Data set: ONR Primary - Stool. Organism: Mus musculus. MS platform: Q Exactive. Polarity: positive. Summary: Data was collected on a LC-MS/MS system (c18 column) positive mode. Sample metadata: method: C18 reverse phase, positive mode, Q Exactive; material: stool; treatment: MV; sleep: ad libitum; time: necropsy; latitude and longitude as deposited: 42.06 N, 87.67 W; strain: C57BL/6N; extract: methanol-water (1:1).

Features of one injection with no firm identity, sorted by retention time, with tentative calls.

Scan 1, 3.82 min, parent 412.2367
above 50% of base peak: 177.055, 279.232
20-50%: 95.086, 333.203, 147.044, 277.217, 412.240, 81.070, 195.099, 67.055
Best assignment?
By mass alone: 95.086 C7H11+, 81.070 C6H9+, 67.055 C5H7+.

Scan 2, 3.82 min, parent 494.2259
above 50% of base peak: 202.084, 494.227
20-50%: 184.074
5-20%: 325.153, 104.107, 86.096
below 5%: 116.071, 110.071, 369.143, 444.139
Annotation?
By mass alone: 104.107 C5H14NO+, 86.096 C5H12N+.

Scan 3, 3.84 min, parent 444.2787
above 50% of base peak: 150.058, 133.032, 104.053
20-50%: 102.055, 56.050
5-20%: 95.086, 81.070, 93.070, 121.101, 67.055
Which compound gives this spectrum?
By mass alone: 121.101 C9H13+, 102.055 C4H8NO2+, 95.086 C7H11+, 93.070 C7H9+, 81.070 C6H9+, 67.055 C5H7+, 56.050 C3H6N+. Tentative formulas, best first: C23H42NO5S+ (score 0.36, explains 97%).

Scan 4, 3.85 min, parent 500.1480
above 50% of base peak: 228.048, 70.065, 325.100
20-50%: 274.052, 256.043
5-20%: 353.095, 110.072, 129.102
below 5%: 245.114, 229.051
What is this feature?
By mass alone: 129.102 C6H13N2O+, 70.065 C4H8N+. Possible markers: 70.065 (proline immonium). Tentative formulas, best first: C24H26N3O7S+ (score 0.27, explains 96%).

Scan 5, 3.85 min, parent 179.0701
above 50% of base peak: 147.044 [C9H7O2+ (loss of CH4O)]
20-50%: 119.049 [C8H7O+ (loss of C2H4O2)]
5-20%: 56.965, 91.054 [C7H7+ (loss of C3H4O3)], 133.101, 97.991, 161.133, 81.070 [C6H9+ (loss of C4H2O3)], 105.070 [C8H9+ (loss of C2H2O3)], 119.086
Which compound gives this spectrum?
Tentatively Methyl 4-hydroxycinnamate, COC(=O)C=Cc1ccc(O)cc1 (C10H10O3, [M+H]+). Likely class: Cinnamic acids and derivatives.
Possible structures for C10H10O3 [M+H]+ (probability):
Methyl 4-hydroxycinnamate, COC(=O)C=Cc1ccc(O)cc1: 64%
methyl (2E)-3-(3-hydroxyphenyl)acrylate, COC(=O)C=Cc1cccc(O)c1: 4%
other: 32%

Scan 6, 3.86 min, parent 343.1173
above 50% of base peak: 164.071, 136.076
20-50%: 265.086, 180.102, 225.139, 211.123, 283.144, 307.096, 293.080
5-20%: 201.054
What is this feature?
Precursor loses 2 H2O to 307.096. By mass alone: 136.076 C8H10NO+. Possible markers: 136.076 (tyrosine immonium).

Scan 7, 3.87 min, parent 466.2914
above 50% of base peak: 466.291 [C24H40N3O6+ precursor]
20-50%: 110.071 [C5H8N3+], 420.286 [C23H38N3O4+ (loss of CH2O2)], 156.077 [C6H10N3O2+]
5-20%: 402.275 [C23H36N3O3+ (loss of CH2O2 + H2O)], 84.081 [C5H10N+], 93.070 [C7H9+]
below 5%: 421.286, 112.087 [C5H10N3+], 139.112 [C9H15O+]
Annotation?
Tentative composition C24H40N3O6+.

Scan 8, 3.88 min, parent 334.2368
above 50% of base peak: 334.237 [C20H32NO3+ precursor]
5-20%: 290.211 [C18H28NO2+ (loss of C2H4O)]
below 5%: 257.164, 272.201 [C18H26NO+ (loss of C2H6O2)], 258.168, 302.158, 301.154, 162.091 [C10H12NO+], 303.162
Annotation?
Tentative composition C20H32NO3+. This scan alone may not settle the call.

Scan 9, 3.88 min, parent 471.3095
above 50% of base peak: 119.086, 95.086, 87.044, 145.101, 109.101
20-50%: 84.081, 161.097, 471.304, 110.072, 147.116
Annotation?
By mass alone: 147.116 C11H15+, 145.101 C11H13+, 119.086 C9H11+, 109.101 C8H13+, 95.086 C7H11+, 87.044 C4H7O2+, 84.081 C5H10N+. Possible markers: 84.081 (lysine or pipecolate immonium).

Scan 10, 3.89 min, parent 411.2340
above 50% of base peak: 411.236 [C20H36NaO7+ precursor], 177.055 [C10H9O3+]
20-50%: 147.044 [C9H7O2+]
5-20%: 393.226 [C20H34NaO6+ (loss of H2O)], 235.146, 145.028 [C9H5O2+], 105.070 [C8H9+], 95.085 [C7H11+], 265.154, 393.276
What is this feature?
Ion C20H36NaO7+, likely [M+Na]+ of C20H36O7; structure open.

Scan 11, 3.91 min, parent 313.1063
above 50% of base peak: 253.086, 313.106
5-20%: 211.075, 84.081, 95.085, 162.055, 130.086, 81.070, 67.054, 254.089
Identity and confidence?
Precursor loses C2H4O2 to 253.086. Tentative formulas, best first: C10H21N2O7S+ (score 0.80, explains 89%). If right, neutral C10H20N2O7S, [M+H]+. Assuming C10H21N2O7S+: fragment formulas: 253.086 C8H17N2O5S+, 211.075 C6H15N2O4S+, 162.055 C9H8NO2+, 130.086 C6H12NO2+, 95.085 C7H11+, 84.081 C5H10N+, 81.070 C6H9+, 67.054 C5H7+.

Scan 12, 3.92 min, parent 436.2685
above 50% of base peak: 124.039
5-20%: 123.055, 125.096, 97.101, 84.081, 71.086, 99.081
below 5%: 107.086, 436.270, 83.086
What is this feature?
Tentative formulas, best first: C24H38NO6+ (score 0.77, explains 90%). Assuming C24H38NO6+: assigned ions: 125.096 C8H13O+, 107.086 C8H11+, 99.081 C6H11O+, 97.101 C7H13+, 83.086 C6H11+, 71.086 C5H11+.

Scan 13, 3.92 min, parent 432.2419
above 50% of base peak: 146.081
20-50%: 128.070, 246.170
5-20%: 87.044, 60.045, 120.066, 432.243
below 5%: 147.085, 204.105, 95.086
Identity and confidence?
By mass alone: 146.081 C6H12NO3+, 128.070 C6H10NO2+, 120.066 C4H10NO3+, 87.044 C4H7O2+, 60.045 C2H6NO+. Tentative formulas, best first: C21H38NO6S+ (score 0.25, explains 91%).

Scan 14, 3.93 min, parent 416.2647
above 50% of base peak: 398.253 [C21H36NO6+ (loss of H2O)]
20-50%: 416.264 [C21H38NO7+ precursor], 182.154 [C11H20NO+]
5-20%: 380.242 [C21H34NO5+ (loss of 2 H2O)], 125.096 [C8H13O+], 174.149 [C9H20NO2+], 228.159 [C12H22NO3+], 130.050 [C5H8NO3+], 399.256, 334.237 [C20H32NO3+ (loss of CH6O4)]
Best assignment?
Tentative composition C21H38NO7+.

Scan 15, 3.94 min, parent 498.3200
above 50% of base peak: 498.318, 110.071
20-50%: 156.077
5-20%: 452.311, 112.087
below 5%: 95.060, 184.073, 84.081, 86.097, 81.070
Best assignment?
By mass alone: 112.087 C5H10N3+, 110.071 C5H8N3+, 95.060 C5H7N2+, 86.097 C5H12N+, 84.081 C5H10N+, 81.070 C6H9+. Possible markers: 110.071 (histidine immonium).

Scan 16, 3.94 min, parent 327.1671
above 50% of base peak: 327.169 [C17H24N2NaO3+ precursor]
20-50%: 202.084 [C10H13NNaO2+]
5-20%: 81.070 [C6H9+], 291.195, 95.086 [C7H11+], 84.081 [C5H10N+], 95.049 [C6H7O+], 79.054 [C6H7+], 93.070 [C7H9+], 109.101 [C8H13+]
What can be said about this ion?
Tentative composition C17H24N2NaO3+. This scan alone may not settle the call.

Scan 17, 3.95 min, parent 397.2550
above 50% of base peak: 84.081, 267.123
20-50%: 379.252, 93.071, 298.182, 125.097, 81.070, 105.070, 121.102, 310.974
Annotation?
By mass alone: 121.102 C9H13+, 105.070 C8H9+, 84.081 C5H10N+, 81.070 C6H9+. Possible markers: 84.081 (lysine or pipecolate immonium).

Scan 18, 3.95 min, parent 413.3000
above 50% of base peak: 413.303 [C22H41N2O5+ precursor], 334.238 [C20H32NO3+ (loss of C2H9NO2)]
5-20%: 125.096 [C8H13O+], 95.086 [C7H11+], 81.070 [C6H9+], 109.101 [C8H13+], 97.101 [C7H13+], 107.086 [C8H11+], 93.070 [C7H9+], 84.081 [C5H10N+]
Identity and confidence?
Tentative composition C22H41N2O5+. This scan alone may not settle the call.

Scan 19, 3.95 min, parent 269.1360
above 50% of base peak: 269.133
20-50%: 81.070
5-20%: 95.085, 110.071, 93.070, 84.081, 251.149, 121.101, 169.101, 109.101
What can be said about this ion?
By mass alone: 169.101 C13H13+, 121.101 C9H13+, 110.071 C5H8N3+, 109.101 C8H13+, 95.085 C7H11+, 93.070 C7H9+, 84.081 C5H10N+, 81.070 C6H9+. Possible markers: 110.071 (histidine immonium), 84.081 (lysine or pipecolate immonium).

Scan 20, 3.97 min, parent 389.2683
above 50% of base peak: 353.247 [C24H33O2+ (loss of 2 H2O)], 371.258 [C24H35O3+ (loss of H2O)], 104.071
20-50%: 389.271 [C24H37O4+ precursor], 95.085 [C7H11+], 335.237 [C24H31O+ (loss of 3 H2O)], 197.133 [C15H17+], 81.070 [C6H9+], 211.148 [C16H19+], 145.101 [C11H13+]
Annotation?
Tentative composition C24H37O4+. Likely class: Steroids and steroid derivatives.

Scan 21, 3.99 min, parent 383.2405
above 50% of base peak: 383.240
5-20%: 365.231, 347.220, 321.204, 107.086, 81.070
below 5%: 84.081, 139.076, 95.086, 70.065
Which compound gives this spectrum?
Precursor loses H2O to 365.231, 2 H2O to 347.220. By mass alone: 107.086 C8H11+, 95.086 C7H11+, 84.081 C5H10N+, 81.070 C6H9+, 70.065 C4H8N+. Possible markers: 84.081 (lysine or pipecolate immonium), 70.065 (proline immonium).

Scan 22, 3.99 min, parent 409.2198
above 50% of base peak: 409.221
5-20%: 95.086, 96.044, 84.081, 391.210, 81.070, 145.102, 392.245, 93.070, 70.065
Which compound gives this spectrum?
Precursor loses H2O to 391.210. By mass alone: 145.102 C11H13+, 96.044 C5H6NO+, 95.086 C7H11+, 93.070 C7H9+, 84.081 C5H10N+, 81.070 C6H9+, 70.065 C4H8N+. Possible markers: 84.081 (lysine or pipecolate immonium), 70.065 (proline immonium).

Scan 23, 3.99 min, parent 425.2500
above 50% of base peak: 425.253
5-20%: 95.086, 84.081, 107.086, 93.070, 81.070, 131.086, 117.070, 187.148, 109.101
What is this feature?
By mass alone: 131.086 C10H11+, 117.070 C9H9+, 109.101 C8H13+, 107.086 C8H11+, 95.086 C7H11+, 93.070 C7H9+, 84.081 C5H10N+, 81.070 C6H9+. Possible markers: 84.081 (lysine or pipecolate immonium).

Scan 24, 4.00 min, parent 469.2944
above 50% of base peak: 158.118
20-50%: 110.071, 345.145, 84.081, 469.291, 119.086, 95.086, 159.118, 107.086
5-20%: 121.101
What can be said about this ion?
By mass alone: 158.118 C8H16NO2+, 121.101 C9H13+, 119.086 C9H11+, 110.071 C5H8N3+, 107.086 C8H11+, 95.086 C7H11+, 84.081 C5H10N+. Possible markers: 110.071 (histidine immonium), 84.081 (lysine or pipecolate immonium).

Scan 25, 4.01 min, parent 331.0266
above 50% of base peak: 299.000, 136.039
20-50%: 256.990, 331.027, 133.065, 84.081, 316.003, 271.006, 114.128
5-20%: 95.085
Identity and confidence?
Precursor loses CH4O to 299.000, C2H4O2 to 271.006. By mass alone: 114.128 C7H16N+, 95.085 C7H11+, 84.081 C5H10N+. Possible markers: 84.081 (lysine or pipecolate immonium).

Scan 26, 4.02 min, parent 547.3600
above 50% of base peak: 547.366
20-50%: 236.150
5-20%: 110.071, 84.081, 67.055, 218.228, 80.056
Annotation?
By mass alone: 110.071 C5H8N3+, 84.081 C5H10N+, 67.055 C5H7+. Possible markers: 110.071 (histidine immonium), 84.081 (lysine or pipecolate immonium).

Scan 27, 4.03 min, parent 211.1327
above 50% of base peak: 147.117 [C11H15+ (loss of CH2O2 + H2O)], 81.070 [C6H9+]
20-50%: 157.101 [C12H13+ (loss of 3 H2O)], 119.086 [C9H11+ (loss of C3H8O3)], 105.070 [C8H9+], 91.054 [C7H7+], 123.117 [C9H15+ (loss of C3H4O3)], 175.112 [C12H15O+ (loss of 2 H2O)], 67.055 [C5H7+], 211.133 [C12H19O3+ precursor]
Annotation?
A weak lead: FA 12:2;O2, C12H20O4, [M+H-H2O]+.

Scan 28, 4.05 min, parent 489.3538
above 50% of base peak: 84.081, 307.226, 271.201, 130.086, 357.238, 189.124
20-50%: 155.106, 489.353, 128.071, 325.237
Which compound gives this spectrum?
By mass alone: 155.106 C9H15O2+, 130.086 C6H12NO2+, 128.071 C6H10NO2+, 84.081 C5H10N+. Possible markers: 84.081 (lysine or pipecolate immonium).

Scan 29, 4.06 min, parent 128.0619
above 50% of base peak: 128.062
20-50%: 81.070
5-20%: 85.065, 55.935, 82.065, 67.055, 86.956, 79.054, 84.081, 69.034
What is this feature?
Likely inorganic or metal-containing ion. This scan alone may not settle the call.

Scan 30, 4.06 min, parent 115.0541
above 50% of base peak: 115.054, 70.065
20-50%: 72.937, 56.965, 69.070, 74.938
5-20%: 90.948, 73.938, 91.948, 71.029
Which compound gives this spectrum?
No confident match or formula.

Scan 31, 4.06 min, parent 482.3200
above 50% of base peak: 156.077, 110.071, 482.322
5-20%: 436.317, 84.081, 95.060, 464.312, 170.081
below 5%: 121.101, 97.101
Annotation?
By mass alone: 156.077 C6H10N3O2+, 110.071 C5H8N3+, 95.060 C5H7N2+, 84.081 C5H10N+. Possible markers: 110.071 (histidine immonium). Tentative formulas, best first: C25H44N3O6+ (score 0.30, explains 97%).

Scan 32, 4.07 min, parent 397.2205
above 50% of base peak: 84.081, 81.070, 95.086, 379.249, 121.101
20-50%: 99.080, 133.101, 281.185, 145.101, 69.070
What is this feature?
By mass alone: 145.101 C11H13+, 133.101 C10H13+, 121.101 C9H13+, 99.080 C6H11O+, 95.086 C7H11+, 84.081 C5H10N+, 81.070 C6H9+, 69.070 C5H9+. Possible markers: 84.081 (lysine or pipecolate immonium).

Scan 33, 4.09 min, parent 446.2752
above 50% of base peak: 446.275 [C23H36N5O4+ precursor]
20-50%: 136.062 [C5H6N5+]
5-20%: 160.096 [C7H14NO3+], 84.081 [C5H10N+]
below 5%: 95.085 [C7H11+], 99.080 [C6H11O+], 119.085 [C9H11+], 121.101 [C9H13+], 114.091 [C6H12NO+], 107.086 [C8H11+]
Best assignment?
Tentative composition C23H36N5O4+. Another ion of the same compound would help confirm this.

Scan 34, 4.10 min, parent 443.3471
above 50% of base peak: 257.222 [C14H29N2O2+]
20-50%: 84.081 [C5H10N+], 130.086 [C6H12NO2+], 315.227 [C16H31N2O4+]
5-20%: 443.350 [C24H47N2O5+ precursor], 128.143 [C8H18N+], 212.201 [C13H26NO+], 258.225, 240.195 [C14H26NO2+], 196.206 [C13H26N+]
Best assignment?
Ion C24H47N2O5+, likely [M+H]+ of C24H46N2O5; structure open. This scan alone may not settle the call.
